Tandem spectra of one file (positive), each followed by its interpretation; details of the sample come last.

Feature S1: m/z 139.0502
[93.045,6] (C5H5N2+ loss of CH2O2)
[93.070,8]
[97.065,12]
[111.080,10]
[121.040,100] (C6H5N2O+ loss of H2O)
[121.064,4]
[139.050,27] (C6H7N2O2+ precursor)
Annotation: Tentatively Urocanic acid, O=C(O)C=Cc1cnc[nH]1 (C6H6N2O2, [M+H]+). (p = 0.65). Elutes at 28 s.
Ranked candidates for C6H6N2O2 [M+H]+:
- 65% Urocanic acid, O=C(O)C=Cc1cnc[nH]1
- 35% not listed

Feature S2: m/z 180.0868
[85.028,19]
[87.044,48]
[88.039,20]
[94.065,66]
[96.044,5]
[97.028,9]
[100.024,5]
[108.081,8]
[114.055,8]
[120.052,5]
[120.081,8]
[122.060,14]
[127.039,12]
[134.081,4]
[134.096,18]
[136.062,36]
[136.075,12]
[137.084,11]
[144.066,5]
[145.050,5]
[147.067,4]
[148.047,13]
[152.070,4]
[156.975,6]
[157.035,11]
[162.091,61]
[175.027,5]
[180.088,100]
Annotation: Composition C6H14NO5+; not identified further. A better scan would help confirm this. Elutes at 22 s.

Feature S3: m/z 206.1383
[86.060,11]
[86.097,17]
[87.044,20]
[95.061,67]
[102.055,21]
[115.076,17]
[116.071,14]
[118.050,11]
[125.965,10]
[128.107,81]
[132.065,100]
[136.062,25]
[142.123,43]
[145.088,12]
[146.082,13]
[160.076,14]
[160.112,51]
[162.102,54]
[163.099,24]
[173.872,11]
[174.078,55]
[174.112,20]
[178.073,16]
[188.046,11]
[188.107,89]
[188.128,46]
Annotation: Composition C9H20NO4+; not identified further. A better scan would help confirm this. Elutes at 29 s.

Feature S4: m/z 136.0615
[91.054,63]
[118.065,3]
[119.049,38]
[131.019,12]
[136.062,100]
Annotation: Composition C5H6N5+; not identified further. Elutes at 23 s.

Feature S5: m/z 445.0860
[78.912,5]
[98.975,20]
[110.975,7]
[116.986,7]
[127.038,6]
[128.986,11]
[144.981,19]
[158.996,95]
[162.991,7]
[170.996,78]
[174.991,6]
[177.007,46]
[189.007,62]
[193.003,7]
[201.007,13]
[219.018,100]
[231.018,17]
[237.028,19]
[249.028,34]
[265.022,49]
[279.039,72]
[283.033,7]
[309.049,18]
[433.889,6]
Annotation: Neutral losses: C6H12O6 to 265.022. Formula candidates: C11H27O14P2+ (score 0.13, explains 97%). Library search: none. Elutes at 21 s.

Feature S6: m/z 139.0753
[79.054,9] (C6H7+ loss of C2H4O2)
[83.049,12] (C5H7O+ loss of C3H4O)
[83.086,6] (C6H11+ loss of C2O2)
[91.054,9] (C7H7+ loss of CH4O2)
[93.045,7]
[93.070,32] (C7H9+ loss of CH2O2)
[95.049,13] (C6H7O+ loss of C2H4O)
[95.086,5] (C7H11+ loss of CO2)
[97.065,44] (C6H9O+ loss of C2H2O)
[111.044,9] (C6H7O2+ loss of C2H4)
[111.080,36] (C7H11O+ loss of CO)
[121.040,100]
[121.065,16] (C8H9O+ loss of H2O)
[139.075,53] (C8H11O2+ precursor)
Annotation: Composition C8H11O2+; not identified further. (p = 1.00). Elutes at 31 s.

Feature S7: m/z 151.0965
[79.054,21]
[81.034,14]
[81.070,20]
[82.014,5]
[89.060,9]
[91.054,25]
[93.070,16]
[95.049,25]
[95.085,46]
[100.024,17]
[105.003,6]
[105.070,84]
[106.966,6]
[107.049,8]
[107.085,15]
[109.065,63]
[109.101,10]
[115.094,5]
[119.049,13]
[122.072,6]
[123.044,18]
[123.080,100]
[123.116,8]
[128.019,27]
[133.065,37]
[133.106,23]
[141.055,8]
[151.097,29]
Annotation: Tentative composition C6H15O4+. Some main peaks are unassigned, so the spectrum may be mixed. Elutes at 28 s.

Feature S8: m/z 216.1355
[152.082,37] (C7H10N3O+ loss of C2H8O2)
[170.093,15] (C7H12N3O2+ loss of C2H6O)
[198.124,100] (C9H16N3O2+ loss of H2O)
[216.136,21] (C9H18N3O3+ precursor)
Annotation: Tentative composition C9H18N3O3+. A better scan would help confirm this. (p = 0.74). Elutes at 27 s.

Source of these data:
Study organism: Homo sapiens
MS platform: Q Exactive
Study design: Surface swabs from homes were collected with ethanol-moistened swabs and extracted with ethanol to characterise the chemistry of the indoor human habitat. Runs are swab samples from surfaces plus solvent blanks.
Extract: ethanol
Material: surface swab
Setting: house
Dataset: Homechem LCMS data
Tags: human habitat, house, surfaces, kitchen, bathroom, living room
